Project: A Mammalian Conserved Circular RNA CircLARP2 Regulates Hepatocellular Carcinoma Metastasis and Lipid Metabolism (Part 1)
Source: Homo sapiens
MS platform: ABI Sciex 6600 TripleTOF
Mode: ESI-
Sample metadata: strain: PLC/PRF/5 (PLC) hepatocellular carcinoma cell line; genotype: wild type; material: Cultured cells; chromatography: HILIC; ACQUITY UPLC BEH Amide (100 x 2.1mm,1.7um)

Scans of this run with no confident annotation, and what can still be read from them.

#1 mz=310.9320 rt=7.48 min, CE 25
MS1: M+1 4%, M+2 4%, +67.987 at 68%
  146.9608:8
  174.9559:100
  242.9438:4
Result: Likely inorganic or metal-containing ion. (p = 0.80)

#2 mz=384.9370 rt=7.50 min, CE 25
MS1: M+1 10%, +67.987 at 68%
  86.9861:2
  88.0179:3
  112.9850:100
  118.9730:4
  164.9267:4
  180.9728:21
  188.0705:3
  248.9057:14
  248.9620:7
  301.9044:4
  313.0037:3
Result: Likely inorganic or metal-containing ion. (p = 0.80)

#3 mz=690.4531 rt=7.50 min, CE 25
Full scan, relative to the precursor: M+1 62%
  105.1137:14
  216.0383:29
  281.2489:36 [C18H33O2-]
  283.2440:39 [C21H31-]
  327.2338:100 [C22H31O2-]
  380.2238:46 [C24H30NO3-]
  690.4482:30 [precursor]
Result: A weak lead: PE O-34:7, C39H66NO7P, [M-H]-. (p = 0.58)

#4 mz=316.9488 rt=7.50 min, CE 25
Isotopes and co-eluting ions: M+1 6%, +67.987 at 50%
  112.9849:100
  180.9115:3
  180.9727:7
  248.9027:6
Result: Likely inorganic or metal-containing ion. (p = 0.80)

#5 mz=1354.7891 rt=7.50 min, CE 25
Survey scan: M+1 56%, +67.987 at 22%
  75.8758:8
  87.0080:49
  100.0398:17 [C4H6NO2-]
  101.0242:13 [C4H5O3-]
  142.0508:10 [C6H8NO3-]
  214.9546:11
  290.0890:100 [C11H16NO8-]
  349.3592:9 [C23H45N2-]
  1354.7950:38 [precursor]
Result: Ion C65H116N3O26-, likely [M-H]- of C65H117N3O26; structure open. (p = 0.88).
Ranked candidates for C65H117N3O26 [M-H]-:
- GM2 d18:1/16:0, CCCCCCCCCCCCCC=CC(O)C(COC1OC(CO)C(OC2OC(CO)C(OC3OC(CO)C(O)C(O)C3NC(C)=O)C(OC3(C(=O)O)CC(O)C(NC(C)=O)C(C(O)C(O)CO)O3)C2O)C(O)C1O)NC(=O)CCCCCCCCCCCCCCC, p=30%
- GM2 d20:1/14:0, CCCCCCCCCCCCCCCC=CC(O)C(COC1OC(CO)C(OC2OC(CO)C(OC3OC(CO)C(O)C(O)C3NC(C)=O)C(OC3(C(=O)O)CC(O)C(NC(C)=O)C(C(O)C(O)CO)O3)C2O)C(O)C1O)NC(=O)CCCCCCCCCCCCC, p=22%
- not listed, p=48%

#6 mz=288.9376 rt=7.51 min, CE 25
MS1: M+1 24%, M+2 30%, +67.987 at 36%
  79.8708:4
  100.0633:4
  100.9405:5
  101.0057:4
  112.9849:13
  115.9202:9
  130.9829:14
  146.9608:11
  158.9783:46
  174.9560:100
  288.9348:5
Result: Likely inorganic or metal-containing ion. (p = 0.80)

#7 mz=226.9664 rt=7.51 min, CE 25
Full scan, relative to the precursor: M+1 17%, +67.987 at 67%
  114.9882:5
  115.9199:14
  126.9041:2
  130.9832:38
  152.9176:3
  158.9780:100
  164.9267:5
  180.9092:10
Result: Likely inorganic or metal-containing ion. (p = 0.80)

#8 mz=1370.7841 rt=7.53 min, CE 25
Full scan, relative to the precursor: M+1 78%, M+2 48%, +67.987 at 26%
  87.0077:40
  121.8724:22
  306.0850:100 [C11H16NO9-]
  322.3707:26
  608.1626:29
  1370.7780:54 [precursor]
Result: [M-H]- of C65H117N3O27; a weak lead is CCCCCCCCCCCCCC=CC(O)C(COC1OC(CO)C(OC2OC(CO)C(OC3OC(CO)C(O)C(O)C3NC(C)=O)C(OC3(C(=O)O)CC(O)C(NC(=O)CO)C(C(O)C(O)CO)O3)C2O)C(O)C1O)NC(=O)CCCCCCCCCCCCCCC or something close to it. This scan alone may not settle the call. (p = 0.52).
Ranked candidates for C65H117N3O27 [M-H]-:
- CCCCCCCCCCCCCC=CC(O)C(COC1OC(CO)C(OC2OC(CO)C(OC3OC(CO)C(O)C(O)C3NC(C)=O)C(OC3(C(=O)O)CC(O)C(NC(=O)CO)C(C(O)C(O)CO)O3)C2O)C(O)C1O)NC(=O)CCCCCCCCCCCCCCC, p=35%
- not listed, p=65%
